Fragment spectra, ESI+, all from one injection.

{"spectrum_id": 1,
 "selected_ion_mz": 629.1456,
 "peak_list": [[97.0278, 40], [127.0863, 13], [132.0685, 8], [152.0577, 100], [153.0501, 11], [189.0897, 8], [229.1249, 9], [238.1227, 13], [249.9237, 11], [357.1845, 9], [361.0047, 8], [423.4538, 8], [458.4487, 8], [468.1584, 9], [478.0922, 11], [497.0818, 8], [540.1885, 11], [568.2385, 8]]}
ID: Best ion formula, uncertain: C20H26N10O12P+. (p = 0.58). Retention 1.3 min.
Structure candidates for C20H25N10O12P [M+H]+, most likely first: Nc1nc2c(ncn2C2OC(COP(=O)(O)OC3C(CO)OC(n4cnc5c(=O)[nH]c(N)nc54)C3O)C(O)C2O)c(=O)[nH]1 43%; none of these 57%
Assigned peaks: 249.9237 CHNO12P+; 153.0501 C3H9N2O5+; 127.0863 C6H11N2O+; 97.0278 C5H5O2+

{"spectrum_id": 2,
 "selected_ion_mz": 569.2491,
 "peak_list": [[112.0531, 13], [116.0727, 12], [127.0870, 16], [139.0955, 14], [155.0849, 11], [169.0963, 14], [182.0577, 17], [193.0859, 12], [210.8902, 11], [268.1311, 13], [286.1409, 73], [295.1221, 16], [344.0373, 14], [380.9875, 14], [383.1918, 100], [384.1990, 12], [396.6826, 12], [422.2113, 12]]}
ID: Low-mass fragments fit 155.0849 C12H11+, 127.0870 C6H11N2O+. Retention 2.0 min.

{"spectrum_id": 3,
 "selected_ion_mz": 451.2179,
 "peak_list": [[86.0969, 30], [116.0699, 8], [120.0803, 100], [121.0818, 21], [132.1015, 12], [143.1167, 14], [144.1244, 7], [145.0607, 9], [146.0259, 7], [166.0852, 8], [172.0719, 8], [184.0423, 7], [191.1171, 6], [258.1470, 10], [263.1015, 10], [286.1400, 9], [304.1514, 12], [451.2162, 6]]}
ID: Ion C21H31N4O7+, likely [M+H]+ of C21H30N4O7; structure open. A better scan would help confirm this. (p = 0.75). Retention 2.5 min.
Structure candidates for C21H30N4O7 [M+H]+, most likely first: CC(C)C(NC(=O)C(N)CCC(=O)O)C(=O)NC(Cc1ccccc1)C(=O)NCC(=O)O (in silico) 14%; none of these 86%
Assigned peaks: 451.2162 C21H31N4O7+ (precursor); 286.1400 C12H20N3O5+ loss of C9H11NO2; 263.1015 C13H15N2O4+ loss of C8H16N2O3; 191.1171 C11H15N2O+; 172.0719 C6H10N3O3+; 145.0607 C5H9N2O3+; 132.1015 C6H14NO2+; 120.0803 C8H10N+; 116.0699 C5H10NO2+; 86.0969 C5H12N+

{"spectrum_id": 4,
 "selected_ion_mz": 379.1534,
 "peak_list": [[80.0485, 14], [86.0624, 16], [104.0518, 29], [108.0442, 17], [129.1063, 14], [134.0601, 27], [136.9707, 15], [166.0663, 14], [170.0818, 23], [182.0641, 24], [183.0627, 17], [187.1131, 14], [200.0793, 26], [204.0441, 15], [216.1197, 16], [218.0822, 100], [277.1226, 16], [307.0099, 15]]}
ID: Low-mass fragments fit 170.0818 C8H12NO3+, 108.0442 C6H6NO+. Retention 2.1 min.

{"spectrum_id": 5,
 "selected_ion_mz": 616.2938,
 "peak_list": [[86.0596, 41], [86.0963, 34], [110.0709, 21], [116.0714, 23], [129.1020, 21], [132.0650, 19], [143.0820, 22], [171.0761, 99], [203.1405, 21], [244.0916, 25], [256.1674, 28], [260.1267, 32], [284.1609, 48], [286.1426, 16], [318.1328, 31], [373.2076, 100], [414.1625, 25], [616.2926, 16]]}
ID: Ion C25H42N7O11+, likely [M+H]+ of C25H41N7O11; structure open. A better scan would help confirm this. (p = 0.90). Retention 2.3 min.
Assigned peaks: 616.2926 C25H42N7O11+ (precursor); 414.1625 C16H24N5O8+; 318.1328 C17H20NO5+; 286.1426 C17H20NO3+; 244.0916 C9H14N3O5+; 203.1405 C12H17N3+•; 171.0761 C7H11N2O3+; 143.0820 C6H11N2O2+; 132.0650 C5H10NO3+; 129.1020 C6H13N2O+; 116.0714 C5H10NO2+; 110.0709 C5H8N3+; 86.0963 C5H12N+; 86.0596 C4H8NO+

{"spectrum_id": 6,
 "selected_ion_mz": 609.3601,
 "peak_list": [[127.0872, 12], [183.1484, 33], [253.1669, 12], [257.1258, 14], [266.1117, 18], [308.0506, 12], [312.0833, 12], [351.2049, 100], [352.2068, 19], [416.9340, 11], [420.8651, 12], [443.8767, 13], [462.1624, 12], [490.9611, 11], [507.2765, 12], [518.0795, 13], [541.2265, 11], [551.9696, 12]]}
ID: Low-mass fragments fit 127.0872 C6H11N2O+. Retention 3.1 min.

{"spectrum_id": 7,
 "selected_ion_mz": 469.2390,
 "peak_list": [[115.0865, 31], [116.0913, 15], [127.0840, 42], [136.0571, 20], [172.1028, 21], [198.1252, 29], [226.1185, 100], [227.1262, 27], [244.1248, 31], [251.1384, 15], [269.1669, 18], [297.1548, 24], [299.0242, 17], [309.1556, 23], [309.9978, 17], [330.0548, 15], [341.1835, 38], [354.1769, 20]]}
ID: Low-mass fragments fit 115.0865 C5H11N2O+. Retention 1.7 min.

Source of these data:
Species: Parabacteroides johnsonii
MS platform: maXis
Method: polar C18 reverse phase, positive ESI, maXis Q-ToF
Material: bacterial culture
Strain: Parabacteroides johnsonii CL02T12C29
Extract: methanol
Time: 72 h anaerobic incubation
Medium: fecal culture medium with bile salts
Project: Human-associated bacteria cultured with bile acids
